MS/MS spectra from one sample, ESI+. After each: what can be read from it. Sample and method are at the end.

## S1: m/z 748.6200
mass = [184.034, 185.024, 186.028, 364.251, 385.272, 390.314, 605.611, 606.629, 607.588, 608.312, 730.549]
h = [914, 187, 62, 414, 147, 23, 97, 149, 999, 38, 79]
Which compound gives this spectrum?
A weak lead: PE O-37:0, C42H86NO7P, [M+H]+. This scan alone may not settle the call. Confidence 0.68. Observed at 3093 s.

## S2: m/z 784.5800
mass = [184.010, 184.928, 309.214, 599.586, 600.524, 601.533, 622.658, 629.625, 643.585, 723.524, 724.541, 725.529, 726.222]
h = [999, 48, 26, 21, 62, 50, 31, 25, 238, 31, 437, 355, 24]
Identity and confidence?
Best ion formula, uncertain: C44H83NO8P+. This scan alone may not settle the call. Observed at 3098 s.

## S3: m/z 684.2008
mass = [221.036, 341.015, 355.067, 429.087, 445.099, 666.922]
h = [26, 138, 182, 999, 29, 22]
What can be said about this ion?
Likely siloxane background ion. This scan alone may not settle the call. Confidence 0.93. Observed at 3104 s.

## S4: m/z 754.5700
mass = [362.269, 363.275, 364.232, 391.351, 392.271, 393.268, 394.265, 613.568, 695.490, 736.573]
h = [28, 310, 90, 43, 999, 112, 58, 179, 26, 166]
ion = ["", "", "", "", "", "", "", "C38H78O3P+", "", ""]
Which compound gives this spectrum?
Ion formula C43H81NO7P+; adduct and structure open. Likely class: Glycerophospholipids. This scan alone may not settle the call. Confidence 0.98. Observed at 3111 s.

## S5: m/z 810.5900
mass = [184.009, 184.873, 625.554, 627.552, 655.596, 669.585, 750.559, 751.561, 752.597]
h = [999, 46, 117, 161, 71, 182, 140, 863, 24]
ion = ["", "", "C42H73O3+", "", "", "C44H77O4+", "", "C44H80O7P+ (loss of C2H5NO)", ""]
Which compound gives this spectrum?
Best ion formula, uncertain: C46H85NO8P+. This scan alone may not settle the call. Confidence 0.68. Observed at 3112 s.

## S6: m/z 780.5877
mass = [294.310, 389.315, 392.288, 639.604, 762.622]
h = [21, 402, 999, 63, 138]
ion = ["", "C22H46O3P+", "C20H43NO4P+", "", ""]
Which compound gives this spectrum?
Best ion formula, uncertain: C45H83NO7P+. Likely class: Glycerophospholipids. Confidence 0.83. Observed at 3130 s.

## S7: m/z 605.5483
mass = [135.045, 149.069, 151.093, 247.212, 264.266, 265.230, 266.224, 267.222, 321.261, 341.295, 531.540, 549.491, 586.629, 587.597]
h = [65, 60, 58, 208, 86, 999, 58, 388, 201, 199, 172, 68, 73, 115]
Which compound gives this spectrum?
Best ion formula, uncertain: C39H73O4+. This scan alone may not settle the call. Observed at 3132 s.

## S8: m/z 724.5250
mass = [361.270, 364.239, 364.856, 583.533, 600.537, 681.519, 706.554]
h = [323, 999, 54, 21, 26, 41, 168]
ion = ["C23H37O3+", "", "", "", "", "C40H74O6P+ (loss of HNCO)", ""]
Annotation?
Best ion formula, uncertain: C41H75NO7P+. Confidence 0.82. Observed at 3134 s.

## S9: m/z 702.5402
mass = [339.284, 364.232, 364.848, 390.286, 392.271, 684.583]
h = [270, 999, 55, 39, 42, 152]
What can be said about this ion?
Best ion formula, uncertain: C39H77NO7P+. Observed at 3141 s.

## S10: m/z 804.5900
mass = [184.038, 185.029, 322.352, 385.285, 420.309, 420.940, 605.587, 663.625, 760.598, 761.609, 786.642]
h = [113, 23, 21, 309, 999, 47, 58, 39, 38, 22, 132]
ion = ["", "", "", "", "C25H42NO4+", "", "C40H77O3+", "", "", "", ""]
Which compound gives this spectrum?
Best ion formula, uncertain: C47H83NO7P+. This scan alone may not settle the call. Confidence 0.77. Observed at 3144 s.

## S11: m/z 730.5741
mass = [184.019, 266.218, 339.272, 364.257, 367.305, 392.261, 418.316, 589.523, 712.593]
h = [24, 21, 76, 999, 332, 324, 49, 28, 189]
ion = ["", "", "", "C18H39NO4P+", "", "", "", "", ""]
Best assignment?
Best ion formula, uncertain: C41H81NO7P+. This scan alone may not settle the call. Confidence 0.82. Observed at 3152 s.

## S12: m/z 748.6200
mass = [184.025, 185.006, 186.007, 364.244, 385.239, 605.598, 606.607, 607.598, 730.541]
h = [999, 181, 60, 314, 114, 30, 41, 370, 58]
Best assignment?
Best ion formula, uncertain: C42H87NO7P+. This scan alone may not settle the call. Observed at 3153 s.

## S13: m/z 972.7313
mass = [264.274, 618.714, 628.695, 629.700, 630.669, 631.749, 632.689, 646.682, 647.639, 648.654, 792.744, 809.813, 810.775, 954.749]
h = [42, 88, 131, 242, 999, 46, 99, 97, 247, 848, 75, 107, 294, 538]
ion = ["", "", "", "C45H89+", "", "", "", "C44H88NO+", "C43H83O3+", "", "C50H98NO5+", "", "", ""]
Which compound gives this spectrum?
Best ion formula, uncertain: C54H102NO13+. Confidence 0.58. Observed at 3154 s.

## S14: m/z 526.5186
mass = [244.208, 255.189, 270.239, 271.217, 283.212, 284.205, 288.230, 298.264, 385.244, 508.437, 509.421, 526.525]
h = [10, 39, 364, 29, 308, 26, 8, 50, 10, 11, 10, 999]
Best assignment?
Ion formula C33H68NO3+; adduct and structure open. This scan alone may not settle the call. Observed at 3155 s.

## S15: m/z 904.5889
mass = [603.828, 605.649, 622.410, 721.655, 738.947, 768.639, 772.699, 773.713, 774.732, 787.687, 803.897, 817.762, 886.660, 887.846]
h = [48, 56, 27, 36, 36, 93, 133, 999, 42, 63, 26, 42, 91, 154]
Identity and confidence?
Best ion formula, uncertain: C47H87NO13P+. Much of the strong signal is not assigned to this ion. Observed at 3156 s.

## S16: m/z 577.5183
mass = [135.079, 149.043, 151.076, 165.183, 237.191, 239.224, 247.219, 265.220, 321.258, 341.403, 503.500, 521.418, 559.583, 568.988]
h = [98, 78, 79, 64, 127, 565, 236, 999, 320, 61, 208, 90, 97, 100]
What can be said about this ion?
Best ion formula, uncertain: C37H69O4+. This scan alone may not settle the call. Observed at 3157 s.

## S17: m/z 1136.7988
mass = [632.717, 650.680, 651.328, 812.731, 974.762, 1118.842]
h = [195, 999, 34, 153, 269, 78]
ion = ["", "C43H88NO2+", "", "C49H98NO7+", "C58H104NO10+", ""]
Best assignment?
Ion C60H114NO18+, likely [M+H]+ of C60H113NO18; structure open. This scan alone may not settle the call. Confidence 0.74. Observed at 3163 s.
Structure candidates for C60H113NO18 [M+H]+, most likely first: CCCCCCCCCCCCCC=CC(O)C(COC1OC(CO)C(OC2OC(CO)C(OC3OC(CO)C(O)C(O)C3O)C(O)C2O)C(O)C1O)NC(=O)CCCCCCCCCCCCCCCCCCCCCCC (19%); Gb3Cer d18:0/24:1, CCCCCCCCC=CCCCCCCCCCCCCCC(=O)NC(COC1OC(CO)C(OC2OC(CO)C(OC3OC(CO)C(O)C(O)C3O)C(O)C2O)C(O)C1O)C(O)CCCCCCCCCCCCCCC (5%); CCCCCCCCCCCCCC=CC(O)C(COC1OC(CO)C(O)C(OC2OC(CO)C(O)C(O)C2O)C1OC1OC(CO)C(O)C(O)C1O)NC(=O)CCCCCCCCCCCCCCCCCCCCCCC (4%); iGb3Cer d18:0/24:1, CCCCCCCCC=CCCCCCCCCCCCCCC(=O)NC(COC1OC(CO)C(OC2OC(CO)C(O)C(OC3OC(CO)C(O)C(O)C3O)C2O)C(O)C1O)C(O)CCCCCCCCCCCCCCC (4%); not listed (68%)

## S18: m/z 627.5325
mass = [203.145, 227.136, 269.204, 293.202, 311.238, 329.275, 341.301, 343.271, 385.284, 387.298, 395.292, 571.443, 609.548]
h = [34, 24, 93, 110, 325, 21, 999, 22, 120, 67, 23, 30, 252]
ion = ["", "", "", "", "C22H31O+", "", "C21H41O3+", "", "", "", "", "", ""]
What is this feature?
Best ion formula, uncertain: C41H71O4+. Observed at 3165 s.

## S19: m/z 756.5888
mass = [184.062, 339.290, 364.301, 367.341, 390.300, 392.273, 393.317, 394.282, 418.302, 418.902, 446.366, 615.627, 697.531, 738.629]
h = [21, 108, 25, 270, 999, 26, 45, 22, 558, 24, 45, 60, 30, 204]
ion = ["", "C21H39O3+", "", "", "C24H40NO3+", "", "", "", "", "", "C28H48NO3+", "", "", ""]
Best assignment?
Best ion formula, uncertain: C43H83NO7P+. Confidence 0.53. Observed at 3166 s.

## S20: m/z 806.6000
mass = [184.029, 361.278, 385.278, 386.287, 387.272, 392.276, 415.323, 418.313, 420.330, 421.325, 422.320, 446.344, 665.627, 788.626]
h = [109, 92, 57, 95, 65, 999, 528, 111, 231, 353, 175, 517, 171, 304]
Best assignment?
Best ion formula, uncertain: C47H85NO7P+. This scan alone may not settle the call. Observed at 3168 s.

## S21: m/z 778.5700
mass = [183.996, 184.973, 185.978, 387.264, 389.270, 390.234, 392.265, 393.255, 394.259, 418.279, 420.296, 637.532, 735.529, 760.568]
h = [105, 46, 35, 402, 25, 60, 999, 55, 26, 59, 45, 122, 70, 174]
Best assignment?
Ion formula C45H81NO7P+; adduct and structure open. This scan alone may not settle the call. Observed at 3172 s.

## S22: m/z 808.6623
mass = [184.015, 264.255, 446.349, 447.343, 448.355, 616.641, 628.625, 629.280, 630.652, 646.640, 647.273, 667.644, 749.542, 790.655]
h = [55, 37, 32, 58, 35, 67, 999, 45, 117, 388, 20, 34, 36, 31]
ion = ["", "", "", "C28H47O4+", "", "C42H82NO+", "C39H82NO4+", "", "C43H84NO+", "", "", "", "", ""]
Identity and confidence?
Ion C48H90NO8+, likely [M+H]+ of C48H89NO8; structure open. Likely class: Sphingolipids. This scan alone may not settle the call. Confidence 0.88. Observed at 3187 s.

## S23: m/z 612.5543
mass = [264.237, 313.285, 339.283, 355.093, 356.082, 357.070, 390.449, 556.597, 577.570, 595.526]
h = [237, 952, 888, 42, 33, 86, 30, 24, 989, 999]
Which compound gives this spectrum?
Best ion formula, uncertain: C37H74NO5+. This scan alone may not settle the call. Much of the strong signal is not assigned to this ion. Observed at 3190 s.

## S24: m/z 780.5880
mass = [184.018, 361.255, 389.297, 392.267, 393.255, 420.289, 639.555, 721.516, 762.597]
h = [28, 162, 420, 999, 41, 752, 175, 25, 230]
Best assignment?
Ion formula C45H83NO7P+; adduct and structure open. This scan alone may not settle the call. Confidence 0.93. Observed at 3193 s.

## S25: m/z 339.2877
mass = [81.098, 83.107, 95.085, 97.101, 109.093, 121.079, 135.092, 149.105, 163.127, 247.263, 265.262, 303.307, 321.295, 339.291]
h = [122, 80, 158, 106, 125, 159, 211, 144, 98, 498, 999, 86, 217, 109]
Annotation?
Ion formula C21H39O3+; adduct and structure open. This scan alone may not settle the call. Much of the strong signal is not assigned to this ion. Observed at 3197 s.

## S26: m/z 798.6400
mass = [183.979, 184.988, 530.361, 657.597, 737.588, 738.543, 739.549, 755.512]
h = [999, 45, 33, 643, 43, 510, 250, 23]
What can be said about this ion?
Best ion formula, uncertain: C46H89NO7P+. This scan alone may not settle the call. Observed at 3199 s.

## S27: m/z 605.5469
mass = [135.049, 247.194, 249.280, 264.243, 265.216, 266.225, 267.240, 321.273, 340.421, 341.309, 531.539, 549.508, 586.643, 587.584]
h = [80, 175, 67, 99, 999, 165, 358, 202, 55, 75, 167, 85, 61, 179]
ion = ["", "", "", "", "C17H29O2+", "", "", "", "", "", "", "", "", ""]
Identity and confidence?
Ion C39H73O4+, likely [M+H-H2O]+ of C39H74O5; structure open. This scan alone may not settle the call. Confidence 0.85. Observed at 3201 s.

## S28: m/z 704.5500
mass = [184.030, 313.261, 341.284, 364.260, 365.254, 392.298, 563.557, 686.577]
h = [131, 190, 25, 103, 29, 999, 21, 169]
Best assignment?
Best ion formula, uncertain: C39H79NO7P+. Observed at 3202 s.

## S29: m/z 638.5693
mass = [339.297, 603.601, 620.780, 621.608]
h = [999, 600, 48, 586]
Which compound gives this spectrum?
Ion formula C39H76NO5+; adduct and structure open. This scan alone may not settle the call. Much of the strong signal is not assigned to this ion. Observed at 3206 s.

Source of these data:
Sample origin: Homo sapiens
MS platform: LTQ Orbitrap Velos
Preparation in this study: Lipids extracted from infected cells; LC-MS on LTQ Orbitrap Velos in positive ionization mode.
Strain: 2B4
Treatment: mock infection
Dose: MOI 5
Method: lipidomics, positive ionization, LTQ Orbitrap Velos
Time: 60 h post-infection
Material: cells
Data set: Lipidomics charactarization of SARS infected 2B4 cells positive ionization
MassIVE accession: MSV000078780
